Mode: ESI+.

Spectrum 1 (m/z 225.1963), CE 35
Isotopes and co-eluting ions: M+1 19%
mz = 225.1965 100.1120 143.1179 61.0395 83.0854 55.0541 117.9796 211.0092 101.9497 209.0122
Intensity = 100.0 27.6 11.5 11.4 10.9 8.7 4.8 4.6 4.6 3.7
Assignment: Tentatively Dicyclohexylurea, O=C(NC1CCCCC1)NC1CCCCC1 (C13H24N2O, [M+H]+). The call may need more than this one scan. Eluted at 453 s.
Assigned peaks: m/z 225.1965 precursor; m/z 143.1179 C7H15N2O+ (C6H10 lost); m/z 100.1120 C6H14N+ (C7H11NO lost); m/z 83.0854 C6H11+ (C7H14N2O lost); m/z 55.0541 C4H7+ (C9H18N2O lost)
Structure candidates for C13H24N2O [M+H]+, most likely first: Dicyclohexylurea, O=C(NC1CCCCC1)NC1CCCCC1: 0.68; something else: 0.32

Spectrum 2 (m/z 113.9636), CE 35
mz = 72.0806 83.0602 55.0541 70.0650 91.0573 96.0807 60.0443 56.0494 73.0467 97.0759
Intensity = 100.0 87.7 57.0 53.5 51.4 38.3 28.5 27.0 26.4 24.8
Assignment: Not annotated. The spectrum may be mixed. Eluted at 551 s.

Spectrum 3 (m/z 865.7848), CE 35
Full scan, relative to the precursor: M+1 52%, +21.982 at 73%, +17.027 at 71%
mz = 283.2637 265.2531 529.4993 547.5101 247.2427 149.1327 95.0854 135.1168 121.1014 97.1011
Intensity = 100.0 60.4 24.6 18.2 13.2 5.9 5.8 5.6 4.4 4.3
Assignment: Low-mass fragments fit 149.1327 C11H17+, 135.1168 C10H15+, 95.0854 C7H11+. Eluted at 633 s.

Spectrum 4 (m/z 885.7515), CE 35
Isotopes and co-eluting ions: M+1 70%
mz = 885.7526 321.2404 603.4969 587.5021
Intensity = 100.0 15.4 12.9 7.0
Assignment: Best ion formula, uncertain: C54H102NaO7+. Eluted at 657 s.
Assigned peaks: m/z 885.7526 precursor; m/z 321.2404 C18H34NaO3+

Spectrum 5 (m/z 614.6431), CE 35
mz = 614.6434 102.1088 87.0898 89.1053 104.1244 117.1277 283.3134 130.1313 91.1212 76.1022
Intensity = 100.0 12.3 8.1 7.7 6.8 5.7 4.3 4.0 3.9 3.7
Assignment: Low-mass fragments fit 117.1277 C7H17O+. Eluted at 513 s.

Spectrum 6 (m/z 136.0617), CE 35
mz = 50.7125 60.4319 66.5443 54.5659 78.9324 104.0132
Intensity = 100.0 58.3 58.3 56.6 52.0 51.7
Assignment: Ion formula C5H6N5+; adduct and structure open. This scan alone may not settle the call. Much of the strong signal is not assigned to this ion. Eluted at 895 s.

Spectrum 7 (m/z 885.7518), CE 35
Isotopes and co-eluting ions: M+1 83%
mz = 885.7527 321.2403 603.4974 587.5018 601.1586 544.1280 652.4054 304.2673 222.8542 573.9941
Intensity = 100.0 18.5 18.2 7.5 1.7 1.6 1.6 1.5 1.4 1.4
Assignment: Best ion formula, uncertain: C54H102NaO7+. Eluted at 608 s.
Assigned peaks: m/z 885.7527 precursor; m/z 321.2403 C18H34NaO3+

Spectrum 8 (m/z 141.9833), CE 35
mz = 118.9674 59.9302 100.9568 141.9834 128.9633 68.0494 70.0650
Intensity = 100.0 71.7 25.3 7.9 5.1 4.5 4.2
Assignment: Likely inorganic or metal-containing ion. This scan alone may not settle the call. Eluted at 728 s.

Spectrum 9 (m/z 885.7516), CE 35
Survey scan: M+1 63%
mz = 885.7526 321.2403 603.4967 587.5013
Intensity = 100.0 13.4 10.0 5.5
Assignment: Best ion formula, uncertain: C54H102NaO7+. Eluted at 691 s.
Assigned peaks: m/z 885.7526 precursor; m/z 321.2403 C18H34NaO3+

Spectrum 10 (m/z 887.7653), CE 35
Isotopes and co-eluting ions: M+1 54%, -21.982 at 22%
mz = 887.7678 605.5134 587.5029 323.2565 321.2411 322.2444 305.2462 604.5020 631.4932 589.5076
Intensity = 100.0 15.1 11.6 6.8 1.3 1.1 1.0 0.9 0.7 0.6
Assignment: Best ion formula, uncertain: C54H104NaO7+. This ion alone may not settle the call. Eluted at 658 s.
Assigned peaks: m/z 887.7678 precursor; m/z 587.5029 C36H68NaO4+; m/z 323.2565 C18H36NaO3+

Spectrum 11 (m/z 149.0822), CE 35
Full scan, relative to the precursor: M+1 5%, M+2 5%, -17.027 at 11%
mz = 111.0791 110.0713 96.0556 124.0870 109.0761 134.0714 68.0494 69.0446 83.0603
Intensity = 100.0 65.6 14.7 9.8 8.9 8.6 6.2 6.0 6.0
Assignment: Best ion formula, uncertain: C7H9N4+. Eluted at 699 s.

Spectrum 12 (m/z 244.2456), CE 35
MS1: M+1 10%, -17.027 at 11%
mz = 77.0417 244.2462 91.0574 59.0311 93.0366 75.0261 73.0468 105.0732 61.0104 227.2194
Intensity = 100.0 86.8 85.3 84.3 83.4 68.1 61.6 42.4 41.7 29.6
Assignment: Mass differences fit NH3 to 227.2194. Eluted at 633 s.

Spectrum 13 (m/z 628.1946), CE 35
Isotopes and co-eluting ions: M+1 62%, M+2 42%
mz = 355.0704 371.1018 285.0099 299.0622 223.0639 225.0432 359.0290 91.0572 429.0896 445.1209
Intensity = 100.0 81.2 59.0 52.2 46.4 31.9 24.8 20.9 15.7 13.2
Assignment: Likely siloxane background ion. Eluted at 652 s.

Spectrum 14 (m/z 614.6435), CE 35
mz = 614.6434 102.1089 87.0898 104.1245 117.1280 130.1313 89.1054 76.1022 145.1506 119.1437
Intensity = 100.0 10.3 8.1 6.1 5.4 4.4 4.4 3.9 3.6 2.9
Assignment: Low-mass fragments fit 117.1280 C7H17O+. Eluted at 480 s.

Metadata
Source: Homo sapiens
MS platform: Thermo Orbitrap Fusion Lumos Tribrid
This injection: clinical group: leukemia; material: pre-infusion CD19 CAR-T cells; method: reversed-phase positive mode; sample source: CAR-T cells; outcome: Long term responders
Title: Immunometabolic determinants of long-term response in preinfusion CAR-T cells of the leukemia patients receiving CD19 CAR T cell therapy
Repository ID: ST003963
